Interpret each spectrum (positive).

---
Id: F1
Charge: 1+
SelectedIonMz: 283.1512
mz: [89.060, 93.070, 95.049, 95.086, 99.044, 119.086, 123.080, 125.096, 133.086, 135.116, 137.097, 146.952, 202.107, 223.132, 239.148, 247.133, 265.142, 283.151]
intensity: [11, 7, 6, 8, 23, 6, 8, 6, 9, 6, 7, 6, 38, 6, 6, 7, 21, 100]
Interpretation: Ion C13H24NaO5+, likely [M+Na]+ of C13H24O5; structure open. A better scan would help confirm this. It comes off at 85 s.
Peaks:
- m/z 89.060 C4H9O2+
- m/z 93.070 C7H9+
- m/z 95.049 C6H7O+
- m/z 95.086 C7H11+
- m/z 99.044 C5H7O2+
- m/z 119.086 C9H11+
- m/z 123.080 C8H11O+
- m/z 125.096 C8H13O+
- m/z 133.086 C6H13O3+
- m/z 137.097 C9H13O+
- m/z 265.142 C13H22NaO4+ (H2O lost)
- m/z 283.151 precursor

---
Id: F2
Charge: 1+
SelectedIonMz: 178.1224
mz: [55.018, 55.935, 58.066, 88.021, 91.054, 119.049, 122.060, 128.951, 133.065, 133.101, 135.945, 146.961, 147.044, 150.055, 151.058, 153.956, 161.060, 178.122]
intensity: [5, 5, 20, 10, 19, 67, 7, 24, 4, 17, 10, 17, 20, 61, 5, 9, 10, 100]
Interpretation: Ion C11H16NO+, likely [M+H]+ of C11H15NO; structure open. It comes off at 85 s.

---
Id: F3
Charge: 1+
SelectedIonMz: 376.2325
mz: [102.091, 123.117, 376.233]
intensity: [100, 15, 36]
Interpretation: Best ion formula, uncertain: C18H34NO7+. It comes off at 86 s.
Peaks:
- m/z 102.091 C5H12NO+
- m/z 123.117 C9H15+
- m/z 376.233 precursor

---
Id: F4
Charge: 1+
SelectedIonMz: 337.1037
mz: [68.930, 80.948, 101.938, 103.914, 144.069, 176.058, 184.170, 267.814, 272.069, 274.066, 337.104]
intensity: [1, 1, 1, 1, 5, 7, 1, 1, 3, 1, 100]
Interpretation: Best ion formula, uncertain: C15H22KO6+. Another ion of the same compound would help confirm this. It comes off at 88 s.

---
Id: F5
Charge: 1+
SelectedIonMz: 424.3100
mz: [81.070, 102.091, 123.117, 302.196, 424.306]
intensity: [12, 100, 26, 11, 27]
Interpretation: Ion C24H42NO5+, likely [M+H]+ of C24H41NO5; structure open. It comes off at 88 s.
Peaks:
- m/z 81.070 C6H9+
- m/z 102.091 C5H12NO+
- m/z 123.117 C9H15+
- m/z 302.196 C15H28NO5+
- m/z 424.306 precursor

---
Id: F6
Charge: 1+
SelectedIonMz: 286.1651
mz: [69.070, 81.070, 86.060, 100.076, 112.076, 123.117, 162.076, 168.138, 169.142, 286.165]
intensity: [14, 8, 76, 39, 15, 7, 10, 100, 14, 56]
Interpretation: Best ion formula, uncertain: C14H24NO5+. Another ion of the same compound would help confirm this. It comes off at 88 s.
Peaks:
- m/z 69.070 C5H9+
- m/z 81.070 C6H9+
- m/z 123.117 C9H15+
- m/z 162.076 C6H12NO4+
- m/z 168.138 C10H18NO+
- m/z 286.165 precursor

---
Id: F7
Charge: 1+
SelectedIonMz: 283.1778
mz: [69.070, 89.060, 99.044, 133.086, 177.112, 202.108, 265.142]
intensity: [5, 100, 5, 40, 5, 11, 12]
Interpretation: [M+H]+ of C12H26O7, probably Hexaethylene glycol, OCCOCCOCCOCCOCCOCCO. It comes off at 89 s.
Chance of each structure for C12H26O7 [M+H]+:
- Hexaethylene glycol, OCCOCCOCCOCCOCCOCCO: 0.83
- other: 0.17
Peaks:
- m/z 69.070 C5H9+
- m/z 89.060 C4H9O2+
- m/z 99.044 C5H7O2+
- m/z 133.086 C6H13O3+
- m/z 177.112 C8H17O4+

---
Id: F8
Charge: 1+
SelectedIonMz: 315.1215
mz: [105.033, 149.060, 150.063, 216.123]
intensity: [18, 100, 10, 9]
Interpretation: [M+H]+ of C18H18O5, probably Diethylene glycol dibenzoate, O=C(OCCOCCOC(=O)c1ccccc1)c1ccccc1. A better scan would help confirm this. It comes off at 89 s.
Chance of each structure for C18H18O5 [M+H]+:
- Diethylene glycol dibenzoate, O=C(OCCOCCOC(=O)c1ccccc1)c1ccccc1: 0.74
- other: 0.26
Peaks:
- m/z 105.033 C7H5O+ benzoyl
- m/z 149.060 C9H9O2+

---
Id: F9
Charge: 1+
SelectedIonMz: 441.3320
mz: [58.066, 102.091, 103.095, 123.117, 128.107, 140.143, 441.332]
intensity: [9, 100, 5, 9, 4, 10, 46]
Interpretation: Ion C24H45N2O5+, likely [M+H]+ of C24H44N2O5; structure open. Likely class: Piperidines. It comes off at 90 s.
Chance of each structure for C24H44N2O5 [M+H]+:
- CC1(C)CC(OC(=O)CCC(=O)OC2CC(C)(C)N(CCO)C(C)(C)C2)CC(C)(C)N1 (in silico): 0.16
- other: 0.84
Peaks:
- m/z 58.066 C3H8N+
- m/z 102.091 C5H12NO+
- m/z 123.117 C9H15+
- m/z 128.107 C7H14NO+
- m/z 140.143 C9H18N+
- m/z 441.332 precursor

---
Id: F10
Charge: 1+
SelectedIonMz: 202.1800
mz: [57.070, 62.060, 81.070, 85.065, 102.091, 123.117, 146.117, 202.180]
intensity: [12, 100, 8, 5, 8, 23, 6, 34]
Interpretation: [M+H]+ of C11H23NO2, probably 4-Hydroxy-1-(2-hydroxyethyl)-2,2,6,6-tetramethylpiperidine, CC1(C)CC(O)CC(C)(C)N1CCO. It comes off at 91 s.
Chance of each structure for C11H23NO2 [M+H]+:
- 4-Hydroxy-1-(2-hydroxyethyl)-2,2,6,6-tetramethylpiperidine, CC1(C)CC(O)CC(C)(C)N1CCO: 0.85
- other: 0.15
Peaks:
- m/z 57.070 C4H9+
- m/z 62.060 C2H8NO+
- m/z 81.070 C6H9+
- m/z 85.065 C5H9O+
- m/z 102.091 C5H12NO+
- m/z 123.117 C9H15+ (C2H9NO2 lost)
- m/z 146.117 C7H16NO2+ (C4H8 lost)
- m/z 202.180 precursor

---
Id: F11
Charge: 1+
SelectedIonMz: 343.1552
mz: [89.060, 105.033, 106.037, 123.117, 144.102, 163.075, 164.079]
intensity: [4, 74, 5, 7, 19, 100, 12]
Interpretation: [M+H]+ of C20H22O5; best candidate, uncertain: Di(propylene glycol) dibenzoate, CC(COCC(C)OC(=O)c1ccccc1)OC(=O)c1ccccc1. Likely class: Benzene and substituted derivatives. It comes off at 91 s.
Chance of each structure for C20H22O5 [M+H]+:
- Di(propylene glycol) dibenzoate, CC(COCC(C)OC(=O)c1ccccc1)OC(=O)c1ccccc1: 0.60
- 2-(2-benzoyloxypropoxy)propyl benzoate, CC(COC(=O)c1ccccc1)OCC(C)OC(=O)c1ccccc1: 0.11
- 3-(3-benzoyloxypropoxy)propyl benzoate, O=C(OCCCOCCCOC(=O)c1ccccc1)c1ccccc1: 0.10
- 2-(1-benzoyloxypropan-2-yloxy)propyl benzoate, CC(COC(=O)c1ccccc1)OC(C)COC(=O)c1ccccc1: 0.09
- other: 0.10
Peaks:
- m/z 105.033 C7H5O+
- m/z 123.117 C9H15+
- m/z 163.075 C10H11O2+

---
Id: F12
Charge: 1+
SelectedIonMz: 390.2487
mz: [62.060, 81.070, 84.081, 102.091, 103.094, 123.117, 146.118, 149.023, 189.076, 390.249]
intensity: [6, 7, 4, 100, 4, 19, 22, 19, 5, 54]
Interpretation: Ion C19H36NO7+, likely [M+H]+ of C19H35NO7; structure open. It comes off at 92 s.
Chance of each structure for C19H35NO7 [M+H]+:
- CC1(C)CC(OC(=O)CCC(=O)OCCOCCO)CC(C)(C)N1CCO (in silico): 0.16
- other: 0.84
Peaks:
- m/z 62.060 C2H8NO+
- m/z 81.070 C6H9+
- m/z 84.081 C5H10N+
- m/z 102.091 C5H12NO+
- m/z 123.117 C9H15+
- m/z 146.118 C7H16NO2+
- m/z 149.023 C8H5O3+
- m/z 189.076 C8H13O5+
- m/z 390.249 precursor

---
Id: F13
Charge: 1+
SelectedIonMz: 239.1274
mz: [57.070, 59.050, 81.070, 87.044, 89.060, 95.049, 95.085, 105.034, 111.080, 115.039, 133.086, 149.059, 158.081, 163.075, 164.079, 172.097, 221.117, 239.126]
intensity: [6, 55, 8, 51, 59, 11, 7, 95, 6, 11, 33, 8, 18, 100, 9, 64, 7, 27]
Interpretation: Ion C13H19O4+, likely [M+H]+ of C13H18O4; structure open. Likely class: Benzene and substituted derivatives. It comes off at 92 s.
Peaks:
- m/z 57.070 C4H9+
- m/z 59.050 C3H7O+
- m/z 81.070 C6H9+
- m/z 87.044 C4H7O2+
- m/z 89.060 C4H9O2+
- m/z 95.049 C6H7O+
- m/z 95.085 C7H11+
- m/z 105.034 C7H5O+
- m/z 111.080 C7H11O+
- m/z 115.039 C5H7O3+
- m/z 133.086 C6H13O3+
- m/z 149.059 C9H9O2+ (C4H10O2 lost)
- m/z 163.075 C10H11O2+ (C3H8O2 lost)
- m/z 221.117 C13H17O3+ (H2O lost)
- m/z 239.126 precursor

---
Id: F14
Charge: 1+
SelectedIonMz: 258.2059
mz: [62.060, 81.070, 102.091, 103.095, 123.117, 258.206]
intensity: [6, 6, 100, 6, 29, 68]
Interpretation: Ion C14H28NO3+, likely [M+H]+ of C14H27NO3; structure open. It comes off at 93 s.
Chance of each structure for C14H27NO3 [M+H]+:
- CCC(=O)OC1CC(C)(C)N(CCO)C(C)(C)C1 (in silico): 0.06
- CCOC(=O)C1CC(C)(C)N(CCO)C(C)(C)C1: 0.06
- other: 0.88
Peaks:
- m/z 62.060 C2H8NO+
- m/z 81.070 C6H9+
- m/z 102.091 C5H12NO+
- m/z 123.117 C9H15+
- m/z 258.206 precursor

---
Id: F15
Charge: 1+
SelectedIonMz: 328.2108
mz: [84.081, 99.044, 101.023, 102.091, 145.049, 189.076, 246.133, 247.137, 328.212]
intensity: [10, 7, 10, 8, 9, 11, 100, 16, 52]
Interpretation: Tentative formulas, best first: C17H30NO5+ (score 0.41, explains 85%). Low-mass fragments fit 84.081 C5H10N+. It comes off at 94 s.

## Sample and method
Mass spectrometer: Q Exactive
Sample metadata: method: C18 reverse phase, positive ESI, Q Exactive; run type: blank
Tags: SEED, untargeted metabolomics, fecal
